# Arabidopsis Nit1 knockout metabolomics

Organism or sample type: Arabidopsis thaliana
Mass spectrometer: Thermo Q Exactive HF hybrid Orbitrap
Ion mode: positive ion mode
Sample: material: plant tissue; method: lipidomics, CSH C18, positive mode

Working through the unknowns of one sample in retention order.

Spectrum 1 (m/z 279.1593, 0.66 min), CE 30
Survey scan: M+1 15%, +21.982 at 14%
80.9479/0.03  149.0235/1.00[C8H5O3+]  205.0864/0.02
Identity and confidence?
Ion C16H23O4+, likely [M+H]+ of C16H22O4; structure open. Class: Benzene and substituted derivatives.
Possible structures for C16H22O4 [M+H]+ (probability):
  41% Dibutyl phthalate, CCCCOC(=O)c1ccccc1C(=O)OCCCC
  59% none of these

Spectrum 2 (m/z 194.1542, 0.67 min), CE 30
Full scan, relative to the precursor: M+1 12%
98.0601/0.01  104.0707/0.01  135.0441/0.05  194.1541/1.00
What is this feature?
Ion formula probably C12H20NO+. Another ion of the same compound would help confirm this.

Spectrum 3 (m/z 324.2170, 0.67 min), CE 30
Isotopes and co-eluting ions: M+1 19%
71.0182/0.03  149.0236/1.00[C8H5O3+]  205.0865/0.15  213.9781/0.04  219.2551/0.06  260.2120/0.04  288.2030/0.06  306.2143/0.06
Which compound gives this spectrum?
Likely Dipentyl phthalate, CCCCCOC(=O)c1ccccc1C(=O)OCCCCC or a close isomer (C18H26O4, [M+NH4]+). Class: Benzene and substituted derivatives. This scan alone may not settle the call.

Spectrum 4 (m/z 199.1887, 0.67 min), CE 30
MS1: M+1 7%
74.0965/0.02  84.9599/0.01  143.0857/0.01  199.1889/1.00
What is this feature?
Ion formula probably C12H24NO+. What was isolated is the M+1 isotope of that ion.

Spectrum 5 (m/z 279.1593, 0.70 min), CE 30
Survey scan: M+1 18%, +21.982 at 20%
80.9479/0.03  149.0235/1.00[C8H5O3+]  205.0861/0.02
Annotation?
[M+H]+ of C16H22O4; a weak lead is Dibutyl phthalate, CCCCOC(=O)c1ccccc1C(=O)OCCCC or something close to it. Class: Benzene and substituted derivatives.
Possible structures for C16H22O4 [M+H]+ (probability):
  41% Dibutyl phthalate, CCCCOC(=O)c1ccccc1C(=O)OCCCC
  4% Diisobutyl phthalate, CC(C)COC(=O)c1ccccc1C(=O)OCC(C)C
  4% Octyl hydrogen phthalate, CCCCCCCCOC(=O)c1ccccc1C(=O)O
  51% none of these

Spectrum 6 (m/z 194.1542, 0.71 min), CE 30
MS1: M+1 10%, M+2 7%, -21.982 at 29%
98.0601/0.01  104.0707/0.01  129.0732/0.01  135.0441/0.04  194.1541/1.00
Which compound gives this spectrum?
Ion formula probably C12H20NO+. Another ion of the same compound would help confirm this.

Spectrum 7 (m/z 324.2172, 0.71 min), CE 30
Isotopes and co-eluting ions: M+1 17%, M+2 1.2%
149.0236/1.00[C8H5O3+]  151.0329/0.03  205.0862/0.18  218.1474/0.04  218.1669/0.04
What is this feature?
[M+NH4]+ of C18H26O4; a weak lead is 2-O-(3-methylbutyl) 1-O-pentyl benzene-1,2-dicarboxylate, CCCCCOC(=O)c1ccccc1C(=O)OCCC(C)C or something close to it. Class: Benzene and substituted derivatives.

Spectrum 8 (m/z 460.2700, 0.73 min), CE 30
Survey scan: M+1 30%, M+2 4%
107.0854/0.03  119.0857/1.00[C9H11+]  129.0548/0.02  135.0806/0.24[C9H11O+]  415.2129/0.10[C24H31O6+ loss of C2H7N]
Best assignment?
Ion formula probably C26H38NO6+. This scan alone may not settle the call.

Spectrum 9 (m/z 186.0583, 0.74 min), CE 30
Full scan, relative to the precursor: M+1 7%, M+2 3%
93.0574/0.01[C6H7N+•]  106.0653/0.06[C7H8N+ loss of CH4O2S]  168.0480/0.02[C8H10NOS+ loss of H2O]  186.0583/1.00[precursor]
What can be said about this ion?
Ion formula probably C8H12NO2S+. This spectrum alone may not be enough to confirm it.

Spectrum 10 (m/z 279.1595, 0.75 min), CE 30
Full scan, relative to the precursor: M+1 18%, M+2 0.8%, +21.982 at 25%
80.9480/0.02  149.0235/1.00[C8H5O3+]  205.0861/0.02
What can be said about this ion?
Ion C16H23O4+, likely [M+H]+ of C16H22O4; structure open. Class: Benzene and substituted derivatives.
Possible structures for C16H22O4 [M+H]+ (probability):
  41% Dibutyl phthalate, CCCCOC(=O)c1ccccc1C(=O)OCCCC
  3% Octyl hydrogen phthalate, CCCCCCCCOC(=O)c1ccccc1C(=O)O
  3% Diisobutyl phthalate, CC(C)COC(=O)c1ccccc1C(=O)OCC(C)C
  53% none of these

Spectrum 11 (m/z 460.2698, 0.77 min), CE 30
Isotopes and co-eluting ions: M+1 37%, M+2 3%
89.9220/0.02  108.9500/0.02  112.8745/0.02  119.0857/1.00[C9H11+]  133.0651/0.09[C9H9O+]  135.0806/0.27[C9H11O+]  281.1386/0.03  415.2114/0.08[C24H31O6+ loss of C2H7N]
Best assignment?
Ion formula probably C26H38NO6+. This scan alone may not settle the call.

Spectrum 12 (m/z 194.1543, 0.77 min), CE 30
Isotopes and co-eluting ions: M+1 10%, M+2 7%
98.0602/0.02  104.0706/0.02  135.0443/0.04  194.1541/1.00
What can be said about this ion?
Ion formula probably C12H20NO+. Another ion of the same compound would help confirm this.

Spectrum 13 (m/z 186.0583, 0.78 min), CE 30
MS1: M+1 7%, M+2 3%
93.0573/0.01[C6H7N+•]  106.0653/0.06[C7H8N+ loss of CH4O2S]  168.0476/0.02[C8H10NOS+ loss of H2O]  186.0583/1.00[precursor]
What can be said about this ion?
Ion formula probably C8H12NO2S+. This spectrum alone may not be enough to confirm it.

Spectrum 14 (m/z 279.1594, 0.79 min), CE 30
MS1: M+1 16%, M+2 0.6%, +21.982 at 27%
80.9480/0.04  149.0235/1.00[C8H5O3+]  205.0865/0.02
Best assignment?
[M+H]+ of C16H22O4; a weak lead is Dibutyl phthalate, CCCCOC(=O)c1ccccc1C(=O)OCCCC or something close to it. Class: Benzene and substituted derivatives.
Possible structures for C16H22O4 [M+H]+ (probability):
  47% Dibutyl phthalate, CCCCOC(=O)c1ccccc1C(=O)OCCCC
  4% Diisobutyl phthalate, CC(C)COC(=O)c1ccccc1C(=O)OCC(C)C
  4% Octyl hydrogen phthalate, CCCCCCCCOC(=O)c1ccccc1C(=O)O
  45% none of these

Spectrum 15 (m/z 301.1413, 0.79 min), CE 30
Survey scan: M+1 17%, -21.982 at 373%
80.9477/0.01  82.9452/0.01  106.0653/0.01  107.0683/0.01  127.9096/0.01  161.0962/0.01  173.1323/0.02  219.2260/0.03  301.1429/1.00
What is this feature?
Ion formula probably C16H22NaO4+. This scan alone may not settle the call.

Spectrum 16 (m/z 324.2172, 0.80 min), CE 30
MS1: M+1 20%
80.9483/0.03  149.0235/1.00[C8H5O3+]  205.0862/0.14  215.9451/0.07  215.9665/0.06  247.1734/0.04
Identity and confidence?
Ion C18H30NO4+, likely [M+NH4]+ of C18H26O4; structure open. Class: Benzene and substituted derivatives.
Possible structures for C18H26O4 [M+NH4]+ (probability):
  12% 1-O-butyl 2-O-hexyl benzene-1,2-dicarboxylate, CCCCCCOC(=O)c1ccccc1C(=O)OCCCC
  88% none of these

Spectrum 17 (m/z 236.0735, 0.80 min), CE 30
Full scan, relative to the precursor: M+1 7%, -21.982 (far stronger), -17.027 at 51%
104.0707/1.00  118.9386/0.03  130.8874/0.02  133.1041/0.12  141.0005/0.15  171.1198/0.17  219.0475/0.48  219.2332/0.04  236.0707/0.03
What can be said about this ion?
Mass differences fit NH3 to 219.0475. Small ions: 104.0707 C4H10NO2+.

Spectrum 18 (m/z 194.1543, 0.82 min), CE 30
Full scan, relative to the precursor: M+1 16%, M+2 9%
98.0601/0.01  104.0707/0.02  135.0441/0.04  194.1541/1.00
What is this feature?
Ion formula probably C12H20NO+. Another ion of the same compound would help confirm this.

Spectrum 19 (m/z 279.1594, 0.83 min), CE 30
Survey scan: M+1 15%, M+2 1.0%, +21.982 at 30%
80.9480/0.05  149.0235/1.00[C8H5O3+]  205.0861/0.02
Best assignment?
[M+H]+ of C16H22O4; a weak lead is Dibutyl phthalate, CCCCOC(=O)c1ccccc1C(=O)OCCCC or something close to it. Class: Benzene and substituted derivatives.
Possible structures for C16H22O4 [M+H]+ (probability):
  41% Dibutyl phthalate, CCCCOC(=O)c1ccccc1C(=O)OCCCC
  4% Diisobutyl phthalate, CC(C)COC(=O)c1ccccc1C(=O)OCC(C)C
  4% Octyl hydrogen phthalate, CCCCCCCCOC(=O)c1ccccc1C(=O)O
  51% none of these

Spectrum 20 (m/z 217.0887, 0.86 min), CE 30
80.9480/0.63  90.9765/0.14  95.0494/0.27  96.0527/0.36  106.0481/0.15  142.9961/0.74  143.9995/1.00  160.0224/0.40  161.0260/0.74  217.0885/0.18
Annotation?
Mass differences fit C4H8 to 161.0260. Small ions: 95.0494 C6H7O+.

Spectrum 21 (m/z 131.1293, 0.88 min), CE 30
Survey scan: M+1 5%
72.0810/1.00[C4H10N+ loss of CH5N3]  88.1124/0.05  89.1157/0.07  93.0054/0.04  94.9657/0.04  97.0763/0.06  114.1027/0.33[C5H12N3+ loss of NH3]  131.1290/0.21[precursor]
Which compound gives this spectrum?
[M+H]+ of C5H14N4, probably Agmatine, N=C(N)NCCCCN. Class: Organonitrogen compounds.
Possible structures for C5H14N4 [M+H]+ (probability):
  90% Agmatine, N=C(N)NCCCCN
  10% none of these

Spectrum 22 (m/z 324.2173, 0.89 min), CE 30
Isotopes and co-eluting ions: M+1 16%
85.0649/0.04[C5H9O+]  149.0235/1.00[C8H5O3+]  205.0862/0.22  215.9567/0.17  271.2051/0.07  289.2159/0.18
What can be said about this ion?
Likely Dipentyl phthalate, CCCCCOC(=O)c1ccccc1C(=O)OCCCCC or a close isomer (C18H26O4, [M+NH4]+). Class: Benzene and substituted derivatives. This scan alone may not settle the call.

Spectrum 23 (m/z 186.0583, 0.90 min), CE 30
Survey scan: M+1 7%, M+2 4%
93.0573/0.01[C6H7N+•]  106.0653/0.06[C7H8N+ loss of CH4O2S]  168.0477/0.02[C8H10NOS+ loss of H2O]  186.0583/1.00[precursor]
What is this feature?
Ion formula probably C8H12NO2S+. This spectrum alone may not be enough to confirm it.

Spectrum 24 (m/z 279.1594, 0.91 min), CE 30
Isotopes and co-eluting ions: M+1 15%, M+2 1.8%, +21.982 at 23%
80.9480/0.05  149.0236/1.00[C8H5O3+]  167.0858/0.02  195.0808/0.02  223.0757/0.05  251.0703/0.04
Annotation?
Ion C16H23O4+, likely [M+H]+ of C16H22O4; structure open. Class: Benzene and substituted derivatives.
Possible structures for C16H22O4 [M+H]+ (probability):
  30% Dibutyl phthalate, CCCCOC(=O)c1ccccc1C(=O)OCCCC
  17% Diisobutyl phthalate, CC(C)COC(=O)c1ccccc1C(=O)OCC(C)C
  53% none of these

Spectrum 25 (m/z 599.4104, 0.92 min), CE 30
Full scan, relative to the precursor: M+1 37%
119.0854/0.08[C9H11+]  121.1010/0.10  165.0914/0.20[C10H13O2+]  167.1082/0.09  183.1173/0.08[C14H15+]  221.1535/0.33[C14H21O2+]  233.1535/0.21[C15H21O2+]  281.1900/0.09[C20H25O+]  507.3460/0.42  599.4105/1.00[precursor]
Identity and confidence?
The ion is C40H55O4+. Class: Prenol lipids.

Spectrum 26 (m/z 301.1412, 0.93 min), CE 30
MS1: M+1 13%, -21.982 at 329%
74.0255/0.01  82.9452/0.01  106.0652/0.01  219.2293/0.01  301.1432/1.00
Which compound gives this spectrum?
Ion formula probably C16H22NaO4+. This scan alone may not settle the call.

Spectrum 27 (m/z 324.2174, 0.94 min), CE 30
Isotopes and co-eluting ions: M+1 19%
85.0650/0.66[C5H9O+]  109.1009/0.07[C8H13+]  149.0235/1.00[C8H5O3+]  177.1639/0.22[C13H21+]  205.0867/0.09  215.9553/0.23  253.1957/0.07  271.2061/0.26  289.2166/0.26  307.2282/0.07
Best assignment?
Ion formula probably C18H30NO4+.

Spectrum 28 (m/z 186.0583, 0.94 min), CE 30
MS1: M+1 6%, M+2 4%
93.0575/0.01[C6H7N+•]  106.0653/0.06[C7H8N+ loss of CH4O2S]  168.0475/0.02[C8H10NOS+ loss of H2O]  186.0583/1.00[precursor]
Annotation?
Ion formula probably C8H12NO2S+. This spectrum alone may not be enough to confirm it.

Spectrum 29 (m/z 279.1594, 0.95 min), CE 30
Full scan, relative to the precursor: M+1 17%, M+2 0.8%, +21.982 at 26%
80.9480/0.04  149.0235/1.00[C8H5O3+]
Which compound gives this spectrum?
[M+H]+ of C16H22O4; a weak lead is Dibutyl phthalate, CCCCOC(=O)c1ccccc1C(=O)OCCCC or something close to it.
Possible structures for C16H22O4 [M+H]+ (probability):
  41% Dibutyl phthalate, CCCCOC(=O)c1ccccc1C(=O)OCCCC
  4% Octyl hydrogen phthalate, CCCCCCCCOC(=O)c1ccccc1C(=O)O
  3% Diisobutyl phthalate, CC(C)COC(=O)c1ccccc1C(=O)OCC(C)C
  52% none of these

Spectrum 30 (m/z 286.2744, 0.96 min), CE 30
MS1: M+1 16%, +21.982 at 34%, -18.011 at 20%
81.0699/0.04  83.0856/0.04  93.0699/0.03  95.0855/0.04  97.1012/0.03  121.1010/0.03  238.2532/0.14[C16H32N+ loss of CH4O2]  250.2534/0.10[C17H32N+ loss of 2 H2O]  251.2011/0.05  268.2639/1.00[C17H34NO+ loss of H2O]
Which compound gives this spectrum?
Ion C17H36NO2+, likely [M+H]+ of C17H35NO2; structure open. Class: Organooxygen compounds.

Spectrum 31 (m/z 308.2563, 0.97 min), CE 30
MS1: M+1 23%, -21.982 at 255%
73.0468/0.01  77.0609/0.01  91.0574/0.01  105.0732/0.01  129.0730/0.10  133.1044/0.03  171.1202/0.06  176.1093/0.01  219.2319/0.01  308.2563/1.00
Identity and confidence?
The ion is C17H35NNaO2+. Another ion of the same compound would help confirm this.

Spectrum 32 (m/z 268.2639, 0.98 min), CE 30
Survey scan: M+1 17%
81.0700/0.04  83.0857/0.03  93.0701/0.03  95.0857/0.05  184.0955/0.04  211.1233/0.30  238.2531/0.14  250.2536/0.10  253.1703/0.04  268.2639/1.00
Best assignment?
The ion is C17H34NO+.

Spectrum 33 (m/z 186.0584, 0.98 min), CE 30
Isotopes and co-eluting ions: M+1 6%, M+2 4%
93.0574/0.01[C6H7N+•]  106.0653/0.06[C7H8N+ loss of CH4O2S]  168.0477/0.02[C8H10NOS+ loss of H2O]  186.0583/1.00[precursor]
Which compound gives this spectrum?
Ion formula probably C8H12NO2S+. This spectrum alone may not be enough to confirm it.

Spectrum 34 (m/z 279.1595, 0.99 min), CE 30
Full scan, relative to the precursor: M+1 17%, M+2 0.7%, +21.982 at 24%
80.9480/0.04  149.0235/1.00[C8H5O3+]  205.0862/0.02
Identity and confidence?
Ion C16H23O4+, likely [M+H]+ of C16H22O4; structure open. Class: Benzene and substituted derivatives.
Possible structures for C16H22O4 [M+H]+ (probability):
  41% Dibutyl phthalate, CCCCOC(=O)c1ccccc1C(=O)OCCCC
  3% Octyl hydrogen phthalate, CCCCCCCCOC(=O)c1ccccc1C(=O)O
  56% none of these
